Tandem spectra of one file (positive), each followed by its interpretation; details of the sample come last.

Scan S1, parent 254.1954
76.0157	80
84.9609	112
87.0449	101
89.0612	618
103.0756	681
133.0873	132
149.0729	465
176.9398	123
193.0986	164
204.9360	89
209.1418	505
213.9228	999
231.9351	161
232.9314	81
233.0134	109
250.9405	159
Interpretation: Tentative composition C11H28NO5+. Some main peaks are unassigned, so the spectrum may be mixed. Retention 0.2 min.

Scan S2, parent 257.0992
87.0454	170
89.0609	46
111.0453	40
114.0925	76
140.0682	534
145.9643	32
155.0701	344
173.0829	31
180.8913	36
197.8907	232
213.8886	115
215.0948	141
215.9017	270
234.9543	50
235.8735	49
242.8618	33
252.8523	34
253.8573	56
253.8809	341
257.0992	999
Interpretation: Composition C10H18NaO6+; not identified further. Another ion of the same compound would help confirm this. Retention 0.2 min.

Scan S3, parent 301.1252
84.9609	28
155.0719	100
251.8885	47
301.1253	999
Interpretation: Tentative composition C12H22NaO7+. This scan alone may not settle the call. (p = 0.77). Retention 0.3 min.

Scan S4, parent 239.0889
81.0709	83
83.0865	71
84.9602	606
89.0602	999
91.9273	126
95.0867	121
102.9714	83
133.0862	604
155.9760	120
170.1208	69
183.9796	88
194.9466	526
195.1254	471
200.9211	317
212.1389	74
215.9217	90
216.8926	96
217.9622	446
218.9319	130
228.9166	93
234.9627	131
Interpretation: Low-mass fragments fit 95.0867 C7H11+, 89.0602 C4H9O2+, 83.0865 C6H11+, 81.0709 C6H9+. Retention 0.3 min.

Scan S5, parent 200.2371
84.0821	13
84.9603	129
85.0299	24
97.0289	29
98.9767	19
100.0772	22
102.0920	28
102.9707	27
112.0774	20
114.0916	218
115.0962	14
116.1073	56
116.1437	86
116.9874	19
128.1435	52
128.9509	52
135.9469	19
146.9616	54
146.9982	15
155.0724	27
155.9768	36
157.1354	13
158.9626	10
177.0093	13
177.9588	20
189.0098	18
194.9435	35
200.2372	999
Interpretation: Tentative composition C13H30N+. Retention 0.3 min.

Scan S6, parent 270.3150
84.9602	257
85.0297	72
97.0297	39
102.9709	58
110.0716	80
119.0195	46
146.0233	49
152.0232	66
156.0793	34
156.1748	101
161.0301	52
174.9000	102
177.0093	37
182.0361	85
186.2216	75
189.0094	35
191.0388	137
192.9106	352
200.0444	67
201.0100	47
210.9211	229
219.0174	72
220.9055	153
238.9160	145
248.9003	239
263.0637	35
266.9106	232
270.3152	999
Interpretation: Composition C18H40N+; not identified further. This scan alone may not settle the call. Some main peaks are unassigned, so the spectrum may be mixed. Retention 0.3 min.

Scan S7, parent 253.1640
84.0819	36
84.9603	258
87.0452	41 C4H7O2+
89.0602	187 C4H9O2+
98.9768	73
102.9713	41
103.0758	243 C5H11O2+
110.0729	999
116.0722	94
133.0875	113
149.0727	66
156.0789	277
168.0031	42
172.9539	32
176.9405	40
177.0094	40
189.0079	54
192.0794	103
193.0987	31
198.0143	33
209.1418	93
213.9249	36
225.0078	43
232.9305	38
235.1188	498
237.0319	44
243.0063	33
250.9416	34
Interpretation: Tentatively 2,5,8,11,14-Pentaoxahexadecan-16-ol, COCCOCCOCCOCCOCCO or a related isomer (C11H24O6, [M+H]+). This scan alone may not settle the call. (p = 0.54). Retention 0.3 min.
Candidates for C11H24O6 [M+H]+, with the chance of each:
- 2,5,8,11,14-Pentaoxahexadecan-16-ol, COCCOCCOCCOCCOCCO (30%)
- not listed (70%)

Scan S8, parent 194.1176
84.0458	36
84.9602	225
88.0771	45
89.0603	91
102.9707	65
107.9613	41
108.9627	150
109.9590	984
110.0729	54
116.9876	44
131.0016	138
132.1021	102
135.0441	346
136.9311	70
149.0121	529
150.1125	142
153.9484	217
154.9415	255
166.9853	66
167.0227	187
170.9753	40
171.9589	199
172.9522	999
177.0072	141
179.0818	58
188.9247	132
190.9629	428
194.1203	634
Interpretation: Losses from the precursor: C3H9N to 135.0441. Low-mass fragments fit 89.0603 C4H9O2+. Retention 0.3 min.

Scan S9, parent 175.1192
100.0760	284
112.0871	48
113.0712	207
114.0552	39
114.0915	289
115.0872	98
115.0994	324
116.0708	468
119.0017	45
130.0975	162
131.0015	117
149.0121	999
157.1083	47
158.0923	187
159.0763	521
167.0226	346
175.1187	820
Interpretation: Composition C6H15N4O2+; not identified further. Retention 0.3 min.

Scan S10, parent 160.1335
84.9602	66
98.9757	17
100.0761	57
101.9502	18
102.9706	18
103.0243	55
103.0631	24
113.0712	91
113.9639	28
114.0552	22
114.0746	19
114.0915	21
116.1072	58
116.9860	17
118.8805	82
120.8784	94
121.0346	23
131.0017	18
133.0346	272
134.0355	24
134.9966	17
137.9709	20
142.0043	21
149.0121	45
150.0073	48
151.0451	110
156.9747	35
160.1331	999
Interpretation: Tentative composition C8H18NO2+. Retention 0.3 min.

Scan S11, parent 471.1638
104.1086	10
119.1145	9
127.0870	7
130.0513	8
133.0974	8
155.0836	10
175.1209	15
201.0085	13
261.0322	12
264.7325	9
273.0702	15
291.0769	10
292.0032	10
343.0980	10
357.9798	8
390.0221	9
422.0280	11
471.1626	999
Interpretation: Tentative composition C20H32KO10+. Another ion of the same compound would help confirm this. Retention 0.3 min.

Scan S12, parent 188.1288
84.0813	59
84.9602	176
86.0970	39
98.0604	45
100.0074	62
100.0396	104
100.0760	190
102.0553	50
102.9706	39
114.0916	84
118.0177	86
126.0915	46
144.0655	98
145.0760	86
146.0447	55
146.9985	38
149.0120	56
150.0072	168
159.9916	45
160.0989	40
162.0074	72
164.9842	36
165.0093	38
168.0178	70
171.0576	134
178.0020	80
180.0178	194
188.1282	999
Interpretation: Composition C9H18NO3+; not identified further. This scan alone may not settle the call. Retention 0.3 min.

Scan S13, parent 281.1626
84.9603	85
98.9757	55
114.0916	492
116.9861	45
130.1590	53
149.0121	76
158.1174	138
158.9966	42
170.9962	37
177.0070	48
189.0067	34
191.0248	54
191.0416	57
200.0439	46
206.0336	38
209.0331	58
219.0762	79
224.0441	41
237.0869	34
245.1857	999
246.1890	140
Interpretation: Losses from the precursor: HCl to 245.1857. Low-mass fragments fit 130.1590 C8H20N+. Retention 0.3 min.

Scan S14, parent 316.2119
81.0706	35 C6H9+
84.0813	51 C5H10N+
85.0653	50 C5H9O+
99.0445	46 C5H7O2+
102.0917	156 C5H12NO+
115.0391	57 C5H7O3+
123.1169	66 C9H15+
149.0117	27
154.9417	40
159.0651	240 C7H11O4+
172.9522	113
176.0917	196 C7H14NO4+
190.9631	62
196.9521	50
214.9626	202
216.1229	865 C10H18NO4+
217.1263	127
226.9628	26
232.9737	32
244.9728	45
272.0649	41
316.2115	999 precursor
Interpretation: [M+H]+ of C16H29NO5; best candidate, uncertain: COC(=O)CCC(=O)OCCN1C(C)(C)CC(O)CC1(C)C. (p = 0.61). Retention 0.4 min.
Candidates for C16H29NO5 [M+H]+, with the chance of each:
- COC(=O)CCC(=O)OCCN1C(C)(C)CC(O)CC1(C)C (61%)
- C=C(CC(=O)OC)OOCCN1C(C)(C)CC(O)CC1(C)C (6%)
- COC(=O)CCC(=O)OCCN1C(C)(C)CCC(O)C1(C)C (3%)
- not listed (30%)

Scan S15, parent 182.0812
90.9482	42
91.0547	83 C7H7+ benzyl/tropylium
95.0496	38
113.9639	612
116.9664	106
119.0493	241 C8H7O+ loss of CH5NO2
123.0442	398 C7H7O2+ loss of C2H5NO
123.0918	30
124.0473	33
130.9819	133
131.9742	298
136.0756	999 C8H10NO+ tyrosine immonium
137.0793	98
141.9585	95
144.9973	97
147.0439	188 C9H7O2+ loss of H2O + NH3
156.9975	52
159.0130	636
159.9691	130
160.0135	70
161.0094	42
165.0543	395 C9H9O3+ loss of NH3
165.0661	58
166.0579	44
172.9521	44
182.0798	36 precursor
Interpretation: Likely Tyrosine, NC(Cc1ccc(O)cc1)C(=O)O (C9H11NO3, [M+H]+). (p = 0.74). Retention 0.4 min.
Candidates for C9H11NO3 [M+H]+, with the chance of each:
- Tyrosine, NC(Cc1ccc(O)cc1)C(=O)O (74%)
- not listed (26%)

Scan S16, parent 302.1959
81.0711	59 C6H9+
84.0820	49 C5H10N+
102.0917	800 C5H12NO+
103.0959	48
110.0722	38
114.0927	66 C6H12NO+
116.0717	42 C5H10NO2+
123.1169	228 C9H15+
132.1030	27
139.0501	341
145.0516	76
149.0121	93
149.0726	56
162.0758	93 C6H12NO4+
167.0239	43
172.9545	62
174.1124	137 C8H16NO3+
186.0097	79
193.0036	29
202.1072	406 C9H16NO4+
203.1139	61
204.0176	163
222.0309	51
228.9415	75
228.9812	47
246.9926	54
276.0430	50
302.1958	999 precursor
Interpretation: Tentative composition C15H28NO5+. (p = 0.57). Retention 0.4 min.

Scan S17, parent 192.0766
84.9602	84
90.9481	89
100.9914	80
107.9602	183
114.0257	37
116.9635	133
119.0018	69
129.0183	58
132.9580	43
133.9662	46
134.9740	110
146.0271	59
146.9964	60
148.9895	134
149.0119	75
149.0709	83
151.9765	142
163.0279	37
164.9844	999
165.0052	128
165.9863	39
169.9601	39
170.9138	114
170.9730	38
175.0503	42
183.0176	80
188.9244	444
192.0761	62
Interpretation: Composition C9H10N3O2+; not identified further. This scan alone may not settle the call. Some main peaks are unassigned, so the spectrum may be mixed. Retention 0.4 min.

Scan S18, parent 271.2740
114.1279	49 C7H16N+
123.0917	192
132.1019	34
156.1746	999 C10H22N+
157.1780	137
161.0122	51
201.9827	46
Interpretation: C16H35N2O+; most likely C16H34N2O as [M+H]+. No structure assigned. Class: Carboxylic acids and derivatives. (p = 0.84). Retention 0.4 min.

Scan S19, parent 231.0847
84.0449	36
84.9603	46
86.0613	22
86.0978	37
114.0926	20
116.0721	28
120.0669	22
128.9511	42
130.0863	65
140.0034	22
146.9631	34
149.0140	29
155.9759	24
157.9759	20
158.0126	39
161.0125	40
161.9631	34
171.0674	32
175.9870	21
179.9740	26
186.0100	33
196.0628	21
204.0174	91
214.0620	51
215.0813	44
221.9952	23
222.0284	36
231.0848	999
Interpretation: Tentative composition C9H12N4NaO2+. Another ion of the same compound would help confirm this. Retention 0.4 min.

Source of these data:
Sample origin: Homo sapiens
Acquired on: Q Exactive
Study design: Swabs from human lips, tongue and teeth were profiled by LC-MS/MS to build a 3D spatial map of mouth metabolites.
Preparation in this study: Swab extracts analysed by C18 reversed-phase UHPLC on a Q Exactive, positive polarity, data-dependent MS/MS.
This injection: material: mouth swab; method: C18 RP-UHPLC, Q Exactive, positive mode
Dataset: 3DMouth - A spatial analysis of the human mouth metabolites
